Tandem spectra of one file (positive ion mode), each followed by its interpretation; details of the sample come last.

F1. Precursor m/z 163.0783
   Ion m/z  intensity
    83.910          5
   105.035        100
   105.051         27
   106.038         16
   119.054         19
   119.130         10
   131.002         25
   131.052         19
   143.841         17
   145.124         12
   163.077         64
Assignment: Ion formula probably C10H11O2+. This scan alone may not settle the call. tR 3.8 min.

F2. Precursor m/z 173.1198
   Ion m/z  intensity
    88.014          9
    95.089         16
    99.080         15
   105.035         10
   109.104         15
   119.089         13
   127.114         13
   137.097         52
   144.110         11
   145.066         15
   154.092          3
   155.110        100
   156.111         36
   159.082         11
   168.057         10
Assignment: Likely formula C9H16O3 ([M+H]+, ion C9H17O3+). This scan alone may not settle the call. tR 3.8 min.
Chance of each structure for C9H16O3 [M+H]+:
Hexacyclonate, O=C(O)CC1(CO)CCCCC1: 0.18
6-(2-hydroxybutyl)oxan-2-one, CCC(O)CC1CCCC(=O)O1: 0.07
FA 9:1+1O, O=CCCCCCCCC(=O)O: 0.06
8-oxo-nonanoic acid, CC(=O)CCCCCCC(=O)O: 0.05
something else: 0.64
Peaks:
155.110 C9H15O2+ loss of H2O
137.097 C9H13O+ loss of 2 H2O
127.114 C8H15O+ loss of CH2O2
109.104 C8H13+ loss of CH2O2 + H2O
99.080 C6H11O+ loss of C3H6O2

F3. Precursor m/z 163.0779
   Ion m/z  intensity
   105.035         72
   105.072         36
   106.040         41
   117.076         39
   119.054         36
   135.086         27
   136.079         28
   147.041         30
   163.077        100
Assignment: Ion formula probably C10H11O2+. tR 3.8 min.

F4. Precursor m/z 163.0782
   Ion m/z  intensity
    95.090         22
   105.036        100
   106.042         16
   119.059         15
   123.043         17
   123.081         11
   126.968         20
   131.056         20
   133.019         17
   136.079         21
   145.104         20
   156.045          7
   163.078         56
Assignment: Ion formula probably C10H11O2+. This scan alone may not settle the call. Some main peaks are unassigned, so the spectrum may be mixed. tR 3.9 min.

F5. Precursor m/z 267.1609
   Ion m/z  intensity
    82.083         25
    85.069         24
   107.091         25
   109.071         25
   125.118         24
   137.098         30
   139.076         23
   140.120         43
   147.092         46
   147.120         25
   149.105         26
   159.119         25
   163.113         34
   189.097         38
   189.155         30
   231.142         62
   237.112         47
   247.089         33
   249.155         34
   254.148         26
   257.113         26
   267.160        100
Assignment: The ion is C15H23O4+. tR 3.9 min.

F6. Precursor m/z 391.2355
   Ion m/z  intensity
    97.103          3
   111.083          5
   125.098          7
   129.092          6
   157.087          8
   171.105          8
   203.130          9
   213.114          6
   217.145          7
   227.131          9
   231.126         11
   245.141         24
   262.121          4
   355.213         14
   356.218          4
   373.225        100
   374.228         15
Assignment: Ion formula probably C19H35O8+. tR 4.0 min.
Peaks:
373.225 C19H33O7+ loss of H2O
355.213 C19H31O6+ loss of 2 H2O
245.141 C12H21O5+
231.126 C11H19O5+
227.131 C12H19O4+
217.145 C11H21O4+
213.114 C11H17O4+
203.130 C10H19O4+
171.105 C9H15O3+
157.087 C8H13O3+
129.092 C7H13O2+
125.098 C8H13O+
111.083 C7H11O+

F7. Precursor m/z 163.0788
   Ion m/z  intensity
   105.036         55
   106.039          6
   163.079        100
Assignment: Tentative formulas, best first: C7H15O2S+ (37% of fragment height). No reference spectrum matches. tR 4.0 min.

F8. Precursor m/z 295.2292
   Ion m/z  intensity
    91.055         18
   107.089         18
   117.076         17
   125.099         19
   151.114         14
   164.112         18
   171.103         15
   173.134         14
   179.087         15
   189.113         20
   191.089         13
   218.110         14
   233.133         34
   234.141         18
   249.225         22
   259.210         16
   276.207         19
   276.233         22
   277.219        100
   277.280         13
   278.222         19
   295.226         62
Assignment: The ion is C18H31O3+. tR 4.2 min.

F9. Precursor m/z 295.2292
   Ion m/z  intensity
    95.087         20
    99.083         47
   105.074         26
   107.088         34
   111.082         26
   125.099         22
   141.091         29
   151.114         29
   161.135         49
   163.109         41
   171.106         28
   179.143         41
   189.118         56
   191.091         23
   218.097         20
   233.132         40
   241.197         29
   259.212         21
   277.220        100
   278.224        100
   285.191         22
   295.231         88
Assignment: The ion is C18H31O3+. tR 4.2 min.

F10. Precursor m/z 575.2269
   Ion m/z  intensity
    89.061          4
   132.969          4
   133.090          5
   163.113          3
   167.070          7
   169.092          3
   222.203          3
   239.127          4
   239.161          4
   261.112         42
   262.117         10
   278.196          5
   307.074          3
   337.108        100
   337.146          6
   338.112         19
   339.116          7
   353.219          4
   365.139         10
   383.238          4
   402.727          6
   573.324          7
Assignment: Ion formula probably C31H36NaO9+. tR 4.2 min.
Peaks:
167.070 C7H12NaO3+

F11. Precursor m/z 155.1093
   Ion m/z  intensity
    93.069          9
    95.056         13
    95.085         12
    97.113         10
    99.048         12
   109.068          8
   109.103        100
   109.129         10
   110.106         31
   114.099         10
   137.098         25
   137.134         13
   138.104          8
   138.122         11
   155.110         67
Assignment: Precursor loses H2O to 137.098, CH2O2 to 109.103. Small ions: 109.103 C8H13+. No formula scored well. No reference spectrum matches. tR 4.3 min.

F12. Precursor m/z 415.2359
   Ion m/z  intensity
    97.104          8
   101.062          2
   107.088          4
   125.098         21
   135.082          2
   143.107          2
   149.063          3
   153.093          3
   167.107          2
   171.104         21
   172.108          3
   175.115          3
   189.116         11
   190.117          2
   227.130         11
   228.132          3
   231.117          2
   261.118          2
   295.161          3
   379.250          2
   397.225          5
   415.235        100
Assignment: Ion formula probably C21H35O8+. tR 4.3 min.
Peaks:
415.235 C21H35O8+ (precursor)
397.225 C21H33O7+ loss of H2O
227.130 C12H19O4+
175.115 C12H15O+
171.104 C9H15O3+
167.107 C10H15O2+
153.093 C9H13O2+
143.107 C8H15O2+
135.082 C9H11O+
125.098 C8H13O+
107.088 C8H11+

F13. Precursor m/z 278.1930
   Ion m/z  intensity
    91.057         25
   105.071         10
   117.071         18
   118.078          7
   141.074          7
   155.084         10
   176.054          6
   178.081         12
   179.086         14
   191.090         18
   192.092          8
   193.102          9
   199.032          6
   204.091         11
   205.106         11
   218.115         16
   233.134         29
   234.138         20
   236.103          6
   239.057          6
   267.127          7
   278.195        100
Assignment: The ion is C20H24N+. tR 4.4 min.

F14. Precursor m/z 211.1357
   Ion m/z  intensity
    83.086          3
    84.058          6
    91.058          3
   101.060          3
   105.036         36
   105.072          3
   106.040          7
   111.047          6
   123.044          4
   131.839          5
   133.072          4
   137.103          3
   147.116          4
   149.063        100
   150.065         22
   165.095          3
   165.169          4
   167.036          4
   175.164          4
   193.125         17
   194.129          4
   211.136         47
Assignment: The ion is C12H19O3+. This scan alone may not settle the call. Some main peaks are unassigned, so the spectrum may be mixed. tR 4.5 min.

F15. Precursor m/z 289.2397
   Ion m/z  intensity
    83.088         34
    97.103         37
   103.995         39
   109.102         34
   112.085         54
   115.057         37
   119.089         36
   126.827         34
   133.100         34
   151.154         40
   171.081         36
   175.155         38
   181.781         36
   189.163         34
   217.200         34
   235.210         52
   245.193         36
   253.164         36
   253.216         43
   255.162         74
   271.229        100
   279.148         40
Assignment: Ion formula probably C16H33O4+. Some main peaks are unassigned, so the spectrum may be mixed. tR 4.5 min.

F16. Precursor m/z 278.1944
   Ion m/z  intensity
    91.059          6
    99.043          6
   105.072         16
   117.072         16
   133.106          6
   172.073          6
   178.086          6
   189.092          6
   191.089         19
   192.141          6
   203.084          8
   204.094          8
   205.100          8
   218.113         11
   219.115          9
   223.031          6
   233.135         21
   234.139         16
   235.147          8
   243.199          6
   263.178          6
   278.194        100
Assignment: Ion formula probably C20H24N+. tR 4.5 min.

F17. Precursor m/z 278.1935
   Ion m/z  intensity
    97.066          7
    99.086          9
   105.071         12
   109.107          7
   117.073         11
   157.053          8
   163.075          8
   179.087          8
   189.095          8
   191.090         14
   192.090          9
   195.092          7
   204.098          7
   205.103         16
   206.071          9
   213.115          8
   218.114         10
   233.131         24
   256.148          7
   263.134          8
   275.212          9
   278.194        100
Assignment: Ion formula probably C20H24N+. This scan alone may not settle the call. tR 4.5 min.

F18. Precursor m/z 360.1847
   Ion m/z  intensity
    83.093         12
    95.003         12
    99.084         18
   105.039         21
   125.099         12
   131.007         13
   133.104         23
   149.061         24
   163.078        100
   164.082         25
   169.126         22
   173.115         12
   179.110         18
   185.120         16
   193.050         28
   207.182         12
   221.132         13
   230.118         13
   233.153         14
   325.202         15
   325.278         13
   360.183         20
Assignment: Ion formula probably C20H26NO5+. tR 4.6 min.

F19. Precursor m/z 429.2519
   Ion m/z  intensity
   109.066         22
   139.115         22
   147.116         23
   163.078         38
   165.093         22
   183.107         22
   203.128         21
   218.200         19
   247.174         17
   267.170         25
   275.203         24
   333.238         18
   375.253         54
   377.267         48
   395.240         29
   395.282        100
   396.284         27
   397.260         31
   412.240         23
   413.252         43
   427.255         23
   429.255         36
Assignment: Ion formula probably C22H37O8+. Another ion of the same compound would help confirm this. Some main peaks are unassigned, so the spectrum may be mixed. tR 4.6 min.

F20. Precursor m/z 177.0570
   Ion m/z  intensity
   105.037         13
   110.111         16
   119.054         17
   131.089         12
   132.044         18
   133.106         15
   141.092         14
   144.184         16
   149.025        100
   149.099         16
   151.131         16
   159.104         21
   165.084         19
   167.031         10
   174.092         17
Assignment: The ion is C10H9O3+. This scan alone may not settle the call. Some main peaks are unassigned, so the spectrum may be mixed. tR 4.7 min.

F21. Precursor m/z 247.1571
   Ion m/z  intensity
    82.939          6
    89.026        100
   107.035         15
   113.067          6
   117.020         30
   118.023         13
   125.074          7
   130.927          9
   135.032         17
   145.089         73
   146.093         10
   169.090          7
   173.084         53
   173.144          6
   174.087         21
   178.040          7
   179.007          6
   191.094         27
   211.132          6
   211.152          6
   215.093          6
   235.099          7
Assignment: The ion is C12H23O5+. This scan alone may not settle the call. Some main peaks are unassigned, so the spectrum may be mixed. tR 4.8 min.

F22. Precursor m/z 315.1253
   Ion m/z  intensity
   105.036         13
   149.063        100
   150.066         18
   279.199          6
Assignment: Ion formula probably C18H19O5+. This scan alone may not settle the call. Some main peaks are unassigned, so the spectrum may be mixed. tR 4.8 min.

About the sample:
Source: Homo sapiens
Acquired on: maXis
Preparation in this study: Swab samples, reversed-phase C18 column, positive ion mode LC-MS on a maXis qTOF instrument.
Method: C18 column, positive mode, maXis
Material: skin swab, hand
Study: Surferbiome Morocco
Accession: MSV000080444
